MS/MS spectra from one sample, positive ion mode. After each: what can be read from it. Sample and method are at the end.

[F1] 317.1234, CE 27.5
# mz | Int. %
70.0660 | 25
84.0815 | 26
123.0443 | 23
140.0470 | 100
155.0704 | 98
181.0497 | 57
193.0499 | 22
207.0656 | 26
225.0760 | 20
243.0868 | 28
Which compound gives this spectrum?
Losses from the precursor: C6H10O5 to 155.0704. Fragments with one fitting formula: 155.0704 C8H11O3+, 123.0443 C7H7O2+, 84.0815 C5H10N+.

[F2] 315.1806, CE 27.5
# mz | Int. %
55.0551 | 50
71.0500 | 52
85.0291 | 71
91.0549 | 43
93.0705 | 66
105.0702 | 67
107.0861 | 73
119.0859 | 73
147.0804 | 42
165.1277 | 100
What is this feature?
Fragments with one fitting formula: 165.1277 C11H17O+, 119.0859 C9H11+, 107.0861 C8H11+, 105.0702 C8H9+, 93.0705 C7H9+, 91.0549 C7H7+, 85.0291 C4H5O2+.

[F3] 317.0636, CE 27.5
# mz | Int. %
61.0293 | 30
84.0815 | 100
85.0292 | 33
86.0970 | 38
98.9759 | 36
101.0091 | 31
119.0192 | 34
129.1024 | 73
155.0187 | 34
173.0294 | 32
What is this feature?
Fragments with one fitting formula: 129.1024 C6H13N2O+, 86.0970 C5H12N+, 84.0815 C5H10N+.

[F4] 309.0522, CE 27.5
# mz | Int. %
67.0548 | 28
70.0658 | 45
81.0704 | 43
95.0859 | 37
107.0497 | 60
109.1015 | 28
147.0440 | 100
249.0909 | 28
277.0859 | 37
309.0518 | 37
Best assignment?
Fragments with one fitting formula: 107.0497 C7H7O+, 95.0859 C7H11+, 81.0704 C6H9+, 70.0658 C4H8N+, 67.0548 C5H7+.

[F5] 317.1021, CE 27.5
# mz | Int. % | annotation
70.0660 | 5 | 
88.0764 | 7 | 
102.0919 | 4 | 
200.0470 | 6 | 
213.0546 | 4 | 
215.0341 | 9 | C12H7O4+
228.0419 | 3 | 
241.0862 | 10 | C15H13O3+ loss of C2H4O3
243.0654 | 100 | C14H11O4+ loss of C3H6O2
256.2636 | 13 | 
What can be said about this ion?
Best ion formula, uncertain: C17H17O6+. (p = 0.90).

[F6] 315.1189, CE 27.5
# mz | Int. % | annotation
55.0551 | 6 | C4H7+
70.0659 | 6 | C4H8N+
72.0815 | 4 | C4H10N+
82.0658 | 62 | C5H8N+
84.0816 | 7 | C5H10N+
85.0291 | 7 | C4H5O2+
86.0971 | 5 | C5H12N+
97.0289 | 6 | C5H5O2+
153.0659 | 100 | C7H9N2O2+
195.0765 | 13 | C9H11N2O3+
What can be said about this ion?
Likely formula C13H18N2O7 ([M+H]+, ion C13H19N2O7+). (p = 0.74).

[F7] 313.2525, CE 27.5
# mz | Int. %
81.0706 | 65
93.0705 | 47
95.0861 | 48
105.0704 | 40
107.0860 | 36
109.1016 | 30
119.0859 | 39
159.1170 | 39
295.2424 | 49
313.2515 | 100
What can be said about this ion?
Losses from the precursor: H2O to 295.2424. Fragments with one fitting formula: 159.1170 C12H15+, 119.0859 C9H11+, 109.1016 C8H13+, 107.0860 C8H11+, 105.0704 C8H9+, 95.0861 C7H11+, 93.0705 C7H9+.

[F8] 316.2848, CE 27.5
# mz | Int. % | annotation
56.0504 | 10 | C3H6N+
57.0708 | 15 | C4H9+
70.0658 | 4 | C4H8N+
71.0863 | 6 | C5H11+
74.0608 | 27 | C3H8NO+
88.0763 | 65 | C4H10NO+
106.0868 | 7 | C4H12NO2+
120.0657 | 4 | C4H10NO3+
270.2793 | 21 | C17H36NO+ loss of CH2O2
316.2856 | 100 | C18H38NO3+ precursor
What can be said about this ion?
Likely formula C18H37NO3 ([M+H]+, ion C18H38NO3+). Class: Carboxylic acids and derivatives. (p = 0.87).
Structure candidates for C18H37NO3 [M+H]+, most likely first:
- 2-[2-hydroxyethyl(tetradecyl)amino]acetic acid, CCCCCCCCCCCCCCN(CCO)CC(=O)O: 26%
- CCCCCCCCCCCCCCNC(C(=O)O)C(C)O: 4%
- none of these: 70%

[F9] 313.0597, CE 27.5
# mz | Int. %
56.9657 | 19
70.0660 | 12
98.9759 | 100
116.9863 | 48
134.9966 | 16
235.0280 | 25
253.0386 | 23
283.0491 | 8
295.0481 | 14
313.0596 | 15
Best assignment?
Losses from the precursor: C2H4O2 to 253.0386.

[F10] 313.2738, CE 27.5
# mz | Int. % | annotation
57.0345 | 23 | C3H5O+
57.0708 | 73 | C4H9+
67.0551 | 15 | C5H7+
71.0864 | 45 | C5H11+
81.0706 | 19 | C6H9+
83.0863 | 16 | C6H11+
85.1019 | 25 | C6H13+
95.0862 | 26 | C7H11+
109.1017 | 13 | C8H13+
313.2739 | 100 | C19H37O3+ precursor
Identity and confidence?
Probably MG 16:0, C19H38O4, as [M+H-H2O]+. (p = 0.84).

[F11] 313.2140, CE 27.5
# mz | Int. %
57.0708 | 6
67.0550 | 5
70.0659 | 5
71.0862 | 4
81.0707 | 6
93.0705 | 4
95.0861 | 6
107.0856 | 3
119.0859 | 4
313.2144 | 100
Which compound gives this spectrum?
Fragments with one fitting formula: 119.0859 C9H11+, 107.0856 C8H11+, 95.0861 C7H11+, 93.0705 C7H9+, 71.0862 C5H11+.

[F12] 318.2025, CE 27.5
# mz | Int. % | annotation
55.0551 | 4 | C4H7+
60.0452 | 22 | C2H6NO+
72.0816 | 65 | C4H10N+
86.0971 | 27 | C5H12N+
87.0559 | 17 | C3H7N2O+
114.0917 | 18 | C6H12NO+
132.1019 | 5 | C6H14NO2+
159.1130 | 100 | C7H15N2O2+
173.1285 | 15 | C8H17N2O2+
187.1079 | 29 | C8H15N2O3+
Which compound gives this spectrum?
Tentatively Ser-Val-Leu, CC(C)CC(NC(=O)C(NC(=O)C(N)CO)C(C)C)C(=O)O or a related isomer (C14H27N3O5, [M+H]+). Class: Carboxylic acids and derivatives. (p = 0.52).
Structure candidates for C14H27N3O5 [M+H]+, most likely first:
- Ser-Val-Ile, CCC(C)C(NC(=O)C(NC(=O)C(N)CO)C(C)C)C(=O)O: 20%
- Ser-Val-Leu, CC(C)CC(NC(=O)C(NC(=O)C(N)CO)C(C)C)C(=O)O: 15%
- Ser-Leu-Val, CC(C)CC(NC(=O)C(N)CO)C(=O)NC(C(=O)O)C(C)C: 7%
- none of these: 58%

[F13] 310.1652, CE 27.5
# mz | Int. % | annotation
60.0817 | 8 | C3H10N+
73.0292 | 100 | C3H5O2+
91.0548 | 17 | C7H7+
104.1075 | 7 | C5H14NO+
145.0649 | 5 | C10H9O+
147.0442 | 7 | C9H7O2+
163.0756 | 5 | C10H11O2+
233.0808 | 5 | C13H13O4+ loss of C3H11NO
251.0912 | 17 | C13H15O5+ loss of C3H9N
310.1649 | 67 | C16H24NO5+ precursor
Which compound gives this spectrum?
Best ion formula, uncertain: C16H24NO5+. (p = 0.68).

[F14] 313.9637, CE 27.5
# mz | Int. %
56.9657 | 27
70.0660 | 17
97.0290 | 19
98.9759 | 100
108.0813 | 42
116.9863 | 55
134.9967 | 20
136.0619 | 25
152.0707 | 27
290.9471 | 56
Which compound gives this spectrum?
Fragments with one fitting formula: 108.0813 C7H10N+, 97.0290 C5H5O2+.

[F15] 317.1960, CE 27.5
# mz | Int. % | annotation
81.0706 | 24 | C6H9+
95.0861 | 17 | C7H11+
107.0496 | 69 | C7H7O+
137.1327 | 24 | C10H17+
153.0184 | 82 | C7H5O4+
229.0497 | 34 | 
257.0442 | 21 | 
274.0473 | 32 | 
285.0396 | 29 | 
302.0423 | 100 | 
What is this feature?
Best ion formula, uncertain: C16H29O6+. (p = 0.59).
Structure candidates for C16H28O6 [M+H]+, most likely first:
- Geranyl beta-D-glucopyranoside, CC(C)=CCCC(C)=CCOC1OC(CO)C(O)C(O)C1O: 7%
- C=CC(C)(CCC=C(C)C)OC1C(O)OC(CO)C(O)C1O: 5%
- linalool glucoside, C=CC(C)(CCC=C(C)C)OC1OC(CO)C(O)C(O)C1O: 5%
- none of these: 83%

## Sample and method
Source given for the study: Arundina graminifolia
MS platform: Q Exactive
Data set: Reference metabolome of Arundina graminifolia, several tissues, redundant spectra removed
